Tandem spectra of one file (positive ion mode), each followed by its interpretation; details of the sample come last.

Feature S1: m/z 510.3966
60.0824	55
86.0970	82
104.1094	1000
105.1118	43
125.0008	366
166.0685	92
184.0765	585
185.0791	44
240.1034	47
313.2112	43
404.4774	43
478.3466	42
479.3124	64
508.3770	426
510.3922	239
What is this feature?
Ion formula C26H57NO6P+; adduct and structure open. A better scan would help confirm this. It comes off at 436 s.

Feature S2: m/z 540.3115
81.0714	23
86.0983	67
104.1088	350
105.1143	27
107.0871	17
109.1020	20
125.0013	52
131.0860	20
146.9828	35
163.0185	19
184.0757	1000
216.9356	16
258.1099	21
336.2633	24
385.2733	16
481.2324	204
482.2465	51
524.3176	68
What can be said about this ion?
Tentative composition C26H48NNaO7P+. Confidence 0.63. It comes off at 359 s.
Peaks: 481.2324 = C23H39NaO7P+ | 184.0757 = C12H10NO+

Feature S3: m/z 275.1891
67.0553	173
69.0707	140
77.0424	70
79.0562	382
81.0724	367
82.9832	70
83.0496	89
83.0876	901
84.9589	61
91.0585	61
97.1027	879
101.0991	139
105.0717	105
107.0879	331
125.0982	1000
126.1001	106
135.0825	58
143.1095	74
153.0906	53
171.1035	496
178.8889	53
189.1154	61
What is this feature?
Tentative composition C14H27O5+. A better scan would help confirm this. Much of the strong signal is not assigned to this ion. It comes off at 279 s.

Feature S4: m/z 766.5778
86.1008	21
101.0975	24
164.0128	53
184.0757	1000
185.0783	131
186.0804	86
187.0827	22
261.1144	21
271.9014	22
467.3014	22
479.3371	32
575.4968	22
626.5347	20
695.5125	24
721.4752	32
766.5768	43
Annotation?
Tentative composition C44H81NO7P+. Class: Glycerophospholipids. Confidence 0.87. It comes off at 435 s.
Peaks: 766.5768 = C44H81NO7P+ precursor | 184.0757 = C12H10NO+

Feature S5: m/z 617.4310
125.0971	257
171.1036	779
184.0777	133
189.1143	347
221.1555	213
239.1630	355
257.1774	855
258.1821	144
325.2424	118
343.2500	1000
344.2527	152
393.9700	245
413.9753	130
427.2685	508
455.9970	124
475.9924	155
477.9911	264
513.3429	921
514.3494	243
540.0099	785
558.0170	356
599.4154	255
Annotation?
Losses from the precursor: H2O to 599.4154. It comes off at 446 s.

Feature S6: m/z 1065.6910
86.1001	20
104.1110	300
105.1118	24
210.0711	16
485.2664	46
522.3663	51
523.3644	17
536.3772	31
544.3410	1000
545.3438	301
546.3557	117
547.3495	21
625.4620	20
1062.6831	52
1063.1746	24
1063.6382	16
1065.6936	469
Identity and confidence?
Ion formula C52H104N2NaO14P2+; adduct and structure open. Much of the strong signal is not assigned to this ion. It comes off at 398 s.

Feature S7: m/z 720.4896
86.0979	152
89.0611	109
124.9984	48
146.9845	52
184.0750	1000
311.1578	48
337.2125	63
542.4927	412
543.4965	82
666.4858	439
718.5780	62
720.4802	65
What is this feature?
Likely the lipid PS 31:1 (C37H70NO10P, [M+H]+). Confidence 0.84. It comes off at 492 s.
Peaks: 720.4802 = C37H71NO10P+ precursor | 542.4927 = C36H64NO2+ | 337.2125 = C16H34O5P+ | 184.0750 = C12H10NO+ | 146.9845 = C4H4O4P+

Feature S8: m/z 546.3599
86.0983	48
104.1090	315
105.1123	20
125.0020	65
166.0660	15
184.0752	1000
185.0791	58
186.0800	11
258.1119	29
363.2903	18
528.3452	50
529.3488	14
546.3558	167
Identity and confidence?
Likely the lipid LPC 20:3 (C28H52NO7P, [M+H]+). Confidence 0.73. It comes off at 390 s.
Peaks: 546.3558 = C28H53NO7P+ precursor | 528.3452 = C28H51NO6P+ | 184.0752 = C12H10NO+

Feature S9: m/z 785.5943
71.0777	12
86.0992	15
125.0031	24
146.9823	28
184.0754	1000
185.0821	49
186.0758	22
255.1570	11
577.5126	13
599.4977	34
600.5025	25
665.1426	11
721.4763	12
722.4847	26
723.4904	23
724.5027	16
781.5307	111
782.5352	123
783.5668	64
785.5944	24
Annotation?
Tentatively the lipid PC 36:3 (C44H82NO8P, [M+H]+). What was isolated is the M+1 isotope of that ion. Confidence 0.57. It comes off at 396 s.

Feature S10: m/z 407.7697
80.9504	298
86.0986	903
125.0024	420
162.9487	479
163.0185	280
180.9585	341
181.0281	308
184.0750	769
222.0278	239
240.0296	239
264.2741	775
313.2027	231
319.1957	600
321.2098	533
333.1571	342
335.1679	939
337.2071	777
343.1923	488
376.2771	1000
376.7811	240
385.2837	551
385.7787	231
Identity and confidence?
No confident match or formula. It comes off at 431 s.

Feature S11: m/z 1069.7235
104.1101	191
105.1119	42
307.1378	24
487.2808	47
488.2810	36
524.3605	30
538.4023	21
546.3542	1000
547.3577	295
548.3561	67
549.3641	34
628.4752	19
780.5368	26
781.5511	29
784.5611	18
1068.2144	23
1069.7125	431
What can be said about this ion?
Ion formula C52H108N2NaO14P2+; adduct and structure open. Much of the strong signal is not assigned to this ion. It comes off at 426 s.

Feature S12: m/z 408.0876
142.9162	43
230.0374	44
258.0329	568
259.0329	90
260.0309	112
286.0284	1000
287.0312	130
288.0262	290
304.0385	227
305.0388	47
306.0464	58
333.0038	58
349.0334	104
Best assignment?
Ion C19H19ClNO7+, likely [M+H]+ of C19H18ClNO7; structure open. It comes off at 233 s.

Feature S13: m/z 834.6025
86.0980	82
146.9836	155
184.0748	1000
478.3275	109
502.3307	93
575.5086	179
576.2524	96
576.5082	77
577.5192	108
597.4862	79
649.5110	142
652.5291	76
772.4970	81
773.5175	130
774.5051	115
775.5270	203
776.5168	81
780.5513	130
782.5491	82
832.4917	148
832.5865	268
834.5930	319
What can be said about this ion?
Likely the lipid PC 40:6 (C48H84NO8P, [M+H]+). A better scan would help confirm this. Confidence 0.71. It comes off at 442 s.
Peaks: 834.5930 = C48H85NO8P+ precursor | 782.5491 = C47H77NO6P+ | 780.5513 = C44H79NO8P+ | 775.5270 = C45H76O8P+ | 577.5192 = C37H69O4+ | 576.5082 = C33H71NO4P+ | 502.3307 = C26H49NO6P+ | 478.3275 = C24H49NO6P+ | 184.0748 = C12H10NO+ | 146.9836 = C4H4O4P+

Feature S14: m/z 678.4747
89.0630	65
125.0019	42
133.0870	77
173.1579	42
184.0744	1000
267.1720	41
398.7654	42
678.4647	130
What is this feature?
Tentative composition C35H69NO9P+. A better scan would help confirm this. It comes off at 488 s.

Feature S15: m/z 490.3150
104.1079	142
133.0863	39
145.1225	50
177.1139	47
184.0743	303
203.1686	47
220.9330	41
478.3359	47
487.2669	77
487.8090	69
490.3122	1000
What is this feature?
Fragments with one fitting formula: 145.1225 C8H17O2+, 133.0863 C6H13O3+. It comes off at 387 s.

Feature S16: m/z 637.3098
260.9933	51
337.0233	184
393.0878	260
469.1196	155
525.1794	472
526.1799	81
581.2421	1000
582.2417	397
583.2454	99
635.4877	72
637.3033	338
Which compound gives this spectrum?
Tentative composition C33H51O8P2+. Confidence 0.58. It comes off at 496 s.
Peaks: 637.3033 = C33H51O8P2+ precursor | 581.2421 = C29H43O8P2+ | 525.1794 = C25H35O8P2+ | 469.1196 = C21H27O8P2+ | 393.0878 = C15H23O8P2+ | 337.0233 = C11H15O8P2+
Ranked candidates for C33H50O8P2 [M+H]+: CC(C)(C)c1ccc(OP2(=O)OCC3(CO2)COP(=O)(Oc2ccc(C(C)(C)C)cc2C(C)(C)C)OC3)c(C(C)(C)C)c1: 0.47 | not listed: 0.53

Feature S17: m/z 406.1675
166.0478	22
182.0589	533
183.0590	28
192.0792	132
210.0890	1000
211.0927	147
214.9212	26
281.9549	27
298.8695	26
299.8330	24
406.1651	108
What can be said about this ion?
Tentative composition C19H25ClN5O3+. Confidence 0.57. It comes off at 192 s.
Peaks: 406.1651 = C19H25ClN5O3+ precursor | 210.0890 = C8H17ClNO3+ | 192.0792 = C8H15ClNO2+

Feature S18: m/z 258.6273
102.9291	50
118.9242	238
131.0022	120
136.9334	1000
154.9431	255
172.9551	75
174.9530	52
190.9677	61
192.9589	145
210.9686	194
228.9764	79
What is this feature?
Reads as inorganic or metal-containing ion. Confidence 0.80. It comes off at 374 s.

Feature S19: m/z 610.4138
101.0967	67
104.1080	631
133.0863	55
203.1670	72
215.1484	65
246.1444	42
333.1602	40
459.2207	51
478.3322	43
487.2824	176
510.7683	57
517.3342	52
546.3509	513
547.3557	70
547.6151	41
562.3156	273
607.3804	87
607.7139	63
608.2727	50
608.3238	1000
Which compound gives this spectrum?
Fragments with one fitting formula: 133.0863 C6H13O3+, 101.0967 C6H13O+. It comes off at 424 s.

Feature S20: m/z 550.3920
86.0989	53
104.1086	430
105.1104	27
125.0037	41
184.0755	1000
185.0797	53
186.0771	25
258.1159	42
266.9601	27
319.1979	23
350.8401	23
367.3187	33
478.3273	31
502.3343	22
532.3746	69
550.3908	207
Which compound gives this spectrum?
Tentatively the lipid LPC 20:1 (C28H56NO7P, [M+H]+). Confidence 0.54. It comes off at 432 s.
Peaks: 550.3908 = C28H57NO7P+ precursor | 532.3746 = C28H55NO6P+ | 184.0755 = C12H10NO+

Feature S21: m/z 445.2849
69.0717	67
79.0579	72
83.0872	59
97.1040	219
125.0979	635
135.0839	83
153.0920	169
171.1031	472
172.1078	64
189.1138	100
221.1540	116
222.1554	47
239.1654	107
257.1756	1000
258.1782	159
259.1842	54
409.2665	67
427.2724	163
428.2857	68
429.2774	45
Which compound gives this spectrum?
Tentative composition C23H41O8+. A better scan would help confirm this. It comes off at 360 s.

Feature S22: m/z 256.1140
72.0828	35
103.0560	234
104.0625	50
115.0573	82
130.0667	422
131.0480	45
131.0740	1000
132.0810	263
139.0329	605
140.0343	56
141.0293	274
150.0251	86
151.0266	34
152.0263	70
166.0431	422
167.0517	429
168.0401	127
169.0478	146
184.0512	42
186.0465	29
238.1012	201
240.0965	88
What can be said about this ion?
Losses from the precursor: H2O to 238.1012. Fragments with one fitting formula: 132.0810 C9H10N+. It comes off at 187 s.

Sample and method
Species: Homo sapiens
Acquired on: maXis
Study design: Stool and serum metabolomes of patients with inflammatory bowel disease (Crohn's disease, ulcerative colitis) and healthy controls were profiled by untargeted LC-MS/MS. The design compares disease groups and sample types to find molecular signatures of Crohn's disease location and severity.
Clinical group: inflammatory bowel disease
Material: blood serum
Study: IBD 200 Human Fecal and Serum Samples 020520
